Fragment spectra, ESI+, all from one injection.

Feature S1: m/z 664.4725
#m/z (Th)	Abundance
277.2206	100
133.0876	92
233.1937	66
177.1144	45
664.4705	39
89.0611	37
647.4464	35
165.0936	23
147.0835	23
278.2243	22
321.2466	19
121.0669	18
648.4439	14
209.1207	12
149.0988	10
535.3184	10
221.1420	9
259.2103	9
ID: Precursor loses NH3 to 647.4464. Retention time: 407 s.

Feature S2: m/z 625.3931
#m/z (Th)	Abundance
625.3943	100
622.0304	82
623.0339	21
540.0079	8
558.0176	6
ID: Tentative composition C32H58NaO10+. Another ion of the same compound would help confirm this. Much of the strong signal is not assigned to this ion. Retention time: 722 s.

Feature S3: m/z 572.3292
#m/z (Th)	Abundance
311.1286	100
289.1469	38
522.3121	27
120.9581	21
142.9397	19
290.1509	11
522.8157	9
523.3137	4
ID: No confident match or formula. Retention time: 349 s.

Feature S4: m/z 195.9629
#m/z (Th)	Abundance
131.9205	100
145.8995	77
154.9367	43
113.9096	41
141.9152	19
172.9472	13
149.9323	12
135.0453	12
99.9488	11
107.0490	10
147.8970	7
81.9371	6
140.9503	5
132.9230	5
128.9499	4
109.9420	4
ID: Likely inorganic or metal-containing ion. (p = 0.80). Retention time: 743 s.

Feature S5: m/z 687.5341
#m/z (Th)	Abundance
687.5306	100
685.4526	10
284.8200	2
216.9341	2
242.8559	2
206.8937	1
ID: Likely inorganic or metal-containing ion. (p = 0.65). Retention time: 627 s.

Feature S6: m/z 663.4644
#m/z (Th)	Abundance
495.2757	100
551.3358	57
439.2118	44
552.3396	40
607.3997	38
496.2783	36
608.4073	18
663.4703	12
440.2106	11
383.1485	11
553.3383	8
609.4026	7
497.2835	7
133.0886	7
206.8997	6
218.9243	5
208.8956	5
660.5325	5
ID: Precursor loses C4H8 to 607.3997. Ranked ion formulas (unconfirmed): C42H63O6+ (49% of fragment height). Retention time: 651 s.

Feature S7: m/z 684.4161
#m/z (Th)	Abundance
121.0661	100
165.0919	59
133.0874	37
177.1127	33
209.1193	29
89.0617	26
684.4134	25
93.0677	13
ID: The ion is C32H62NO14+. A better scan would help confirm this. Retention time: 278 s.

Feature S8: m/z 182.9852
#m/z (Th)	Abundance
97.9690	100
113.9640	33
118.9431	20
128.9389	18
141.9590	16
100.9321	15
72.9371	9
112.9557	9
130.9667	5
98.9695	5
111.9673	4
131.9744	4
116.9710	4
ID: Likely inorganic or metal-containing ion. (p = 0.80). Retention time: 743 s.

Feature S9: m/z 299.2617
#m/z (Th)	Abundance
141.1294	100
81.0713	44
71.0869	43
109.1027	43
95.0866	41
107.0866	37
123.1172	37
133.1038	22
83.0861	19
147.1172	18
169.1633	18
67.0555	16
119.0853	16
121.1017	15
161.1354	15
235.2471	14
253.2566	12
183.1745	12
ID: Precursor loses CH2O2 to 253.2566. Fragments with one fitting formula: 95.0866 C7H11+, 83.0861 C6H11+. Retention time: 429 s.

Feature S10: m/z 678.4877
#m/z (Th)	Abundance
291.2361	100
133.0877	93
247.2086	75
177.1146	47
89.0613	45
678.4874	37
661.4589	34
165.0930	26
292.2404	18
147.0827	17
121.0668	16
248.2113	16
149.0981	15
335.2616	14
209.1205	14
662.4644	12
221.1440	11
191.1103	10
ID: Precursor loses NH3 to 661.4589. Retention time: 416 s.

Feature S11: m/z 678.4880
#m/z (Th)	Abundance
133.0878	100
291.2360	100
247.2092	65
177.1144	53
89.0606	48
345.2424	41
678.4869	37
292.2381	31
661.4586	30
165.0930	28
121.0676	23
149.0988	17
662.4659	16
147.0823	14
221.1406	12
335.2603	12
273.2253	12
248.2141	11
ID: Fragments with one fitting formula: 89.0606 C4H9O2+. Commonly read as 89.0606 (polyethylene glycol unit), though other structures fit. Retention time: 418 s.

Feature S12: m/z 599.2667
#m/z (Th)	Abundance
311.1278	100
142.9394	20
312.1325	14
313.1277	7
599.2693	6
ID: Tentative composition C34H37N4O6+. The selected precursor is its M+2 isotope peak. (p = 0.57). Retention time: 341 s.

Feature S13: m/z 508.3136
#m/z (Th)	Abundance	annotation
121.0651	100	C8H9O+ from *CCOc1ccccc1
165.0916	66	C10H13O2+ from *CCOCCOc1ccccc1
89.0601	23	C4H9O2+ from *CCOCCO
93.0692	17	C7H9+
133.0868	15
453.2587	12
147.0816	10	C10H11O+
119.0477	9
90.0628	8
209.1166	8	C12H17O3+ from *CCOCCOCCOc1ccccc1
355.2628	8
414.2715	7	C18H40NO9+ (C6H6O lost)
118.0655	7
149.0980	7
210.1252	7
447.2576	6	C22H39O9+ from *OCCOCCOCCOCCOCCOCCOCCOCCOc1ccccc1
80.9510	6
135.0765	6
ID: [M+NH4]+ of C24H42O10, probably OCCOCCOCCOCCOCCOCCOCCOCCOCCOc1ccccc1. Class: Phenol ethers. (p = 0.73). Retention time: 265 s.
Candidates for C24H42O10 [M+NH4]+, with the chance of each: OCCOCCOCCOCCOCCOCCOCCOCCOCCOc1ccccc1 (0.73); other (0.27)

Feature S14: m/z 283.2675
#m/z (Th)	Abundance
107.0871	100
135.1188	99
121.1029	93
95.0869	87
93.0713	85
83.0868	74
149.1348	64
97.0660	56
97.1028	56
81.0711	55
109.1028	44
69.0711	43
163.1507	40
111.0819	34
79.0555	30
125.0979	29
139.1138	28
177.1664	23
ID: No annotation. Retention time: 419 s.

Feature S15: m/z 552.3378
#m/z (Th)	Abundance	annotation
121.0645	100	C8H9O+ from *CCOc1ccccc1
165.0902	43	C10H13O2+ from *CCOCCOc1ccccc1
89.0608	21	C4H9O2+ from *CCOCCO
133.0863	19
147.0802	16	C10H11O+
209.1166	15	C12H17O3+ from *CCOCCOCCOc1ccccc1
93.0702	12	C7H9+
177.1126	10	C8H17O4+ from *CCOCCOCCOCCO
166.0948	9
91.0547	8	C7H7+
122.0683	8
87.0448	6	C4H7O2+
128.9535	4
ID: [M+NH4]+ of C26H46O11, probably OCCOCCOCCOCCOCCOCCOCCOCCOCCOCCOc1ccccc1. Class: Phenol ethers. (p = 0.73). Retention time: 269 s.
Candidates for C26H46O11 [M+NH4]+, with the chance of each: OCCOCCOCCOCCOCCOCCOCCOCCOCCOCCOc1ccccc1 (0.73); other (0.27)

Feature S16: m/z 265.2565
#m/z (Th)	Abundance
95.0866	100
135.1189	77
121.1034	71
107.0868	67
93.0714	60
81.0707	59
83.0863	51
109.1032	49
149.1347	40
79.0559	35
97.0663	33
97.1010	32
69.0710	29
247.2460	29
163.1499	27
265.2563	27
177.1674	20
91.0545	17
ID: Precursor loses H2O to 247.2460. Retention time: 420 s.

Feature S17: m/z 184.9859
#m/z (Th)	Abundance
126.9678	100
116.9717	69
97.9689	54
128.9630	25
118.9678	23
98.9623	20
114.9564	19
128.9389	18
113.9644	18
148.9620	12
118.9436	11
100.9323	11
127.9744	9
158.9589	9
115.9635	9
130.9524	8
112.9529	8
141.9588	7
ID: Likely inorganic or metal-containing ion. (p = 0.80). Retention time: 735 s.

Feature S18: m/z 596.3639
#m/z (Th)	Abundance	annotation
121.0645	100	C8H9O+ from *CCOc1ccccc1
165.0911	43	C10H13O2+ from *CCOCCOc1ccccc1
133.0863	39
89.0604	28	C4H9O2+ from *CCOCCO
177.1129	22	C8H17O4+ from *CCOCCOCCOCCO
122.0693	19
147.0817	17
166.0958	12
103.0523	11
209.1193	11	C15H15N+•
93.0698	9	C7H9+
579.3428	8
178.1186	8
594.3364	8
593.3342	7
468.2463	7	C20H38NO11+
ID: [M+NH4]+ of C28H50O12, probably OCCOCCOCCOCCOCCOCCOCCOCCOCCOCCOCCOc1ccccc1. Class: Phenol ethers. (p = 0.74). Retention time: 272 s.
Candidates for C28H50O12 [M+NH4]+, with the chance of each: OCCOCCOCCOCCOCCOCCOCCOCCOCCOCCOCCOc1ccccc1 (0.74); other (0.26)

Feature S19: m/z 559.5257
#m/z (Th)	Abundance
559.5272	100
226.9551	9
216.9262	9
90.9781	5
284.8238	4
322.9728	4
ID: Likely inorganic or metal-containing ion. (p = 0.65). Retention time: 639 s.

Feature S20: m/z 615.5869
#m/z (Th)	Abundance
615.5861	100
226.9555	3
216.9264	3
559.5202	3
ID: Likely inorganic or metal-containing ion. (p = 0.80). Retention time: 696 s.

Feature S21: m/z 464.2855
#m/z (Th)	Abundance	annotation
121.0651	100	C8H9O+
165.0919	43	C10H13O2+
89.0595	21	C4H9O2+
93.0700	18	C7H9+
133.0871	15
209.1188	12
147.0815	9	C10H11O+
122.0685	8
77.0388	7	C6H5+
103.0555	6
91.0524	5
166.0921	5
107.0493	4	C7H7O+
ID: [M+NH4]+ of C22H38O9; best candidate, uncertain: OCCOCCOCCOCCOCCOCCOCCOCCOc1ccccc1. Class: Phenol ethers. (p = 0.65). Retention time: 260 s.
Candidates for C22H38O9 [M+NH4]+, with the chance of each: OCCOCCOCCOCCOCCOCCOCCOCCOc1ccccc1 (0.65); other (0.35)

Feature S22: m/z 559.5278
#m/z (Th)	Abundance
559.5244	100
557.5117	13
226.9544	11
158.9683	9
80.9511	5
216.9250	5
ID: Likely inorganic or metal-containing ion. (p = 0.65). Retention time: 661 s.

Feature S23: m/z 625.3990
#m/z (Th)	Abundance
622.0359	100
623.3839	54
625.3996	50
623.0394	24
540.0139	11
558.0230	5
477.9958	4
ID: Tentative composition C34H57O10+. The call may need more than this one scan. Much of the strong signal is not assigned to this ion. Retention time: 425 s.

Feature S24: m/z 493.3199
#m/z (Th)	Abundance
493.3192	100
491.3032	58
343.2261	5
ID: Ranked ion formulas (unconfirmed): C25H49O7S+ (85% of fragment height). The first would be C25H48O7S as [M+H]+. Retention time: 434 s.

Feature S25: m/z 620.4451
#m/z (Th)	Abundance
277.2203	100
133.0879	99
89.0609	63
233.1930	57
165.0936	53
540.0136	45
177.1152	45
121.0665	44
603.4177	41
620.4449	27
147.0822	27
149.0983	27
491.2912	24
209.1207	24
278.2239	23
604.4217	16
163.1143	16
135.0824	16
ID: Precursor loses NH3 to 603.4177. Retention time: 404 s.

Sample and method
Source: Homo sapiens
Mass spectrometer: maXis
Preparation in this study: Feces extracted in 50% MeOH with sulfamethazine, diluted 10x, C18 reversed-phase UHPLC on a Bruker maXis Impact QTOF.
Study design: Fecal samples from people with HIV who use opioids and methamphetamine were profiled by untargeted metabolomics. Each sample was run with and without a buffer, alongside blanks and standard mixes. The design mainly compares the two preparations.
Material: feces
Method: C18 RP-UHPLC, Bruker maXis Impact
Treatment: with buffer
Clinical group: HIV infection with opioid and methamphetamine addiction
Extract: 50% methanol
Data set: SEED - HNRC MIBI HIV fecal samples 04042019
Keywords: CMI, SEED, HIV, fecal, Human
Accession: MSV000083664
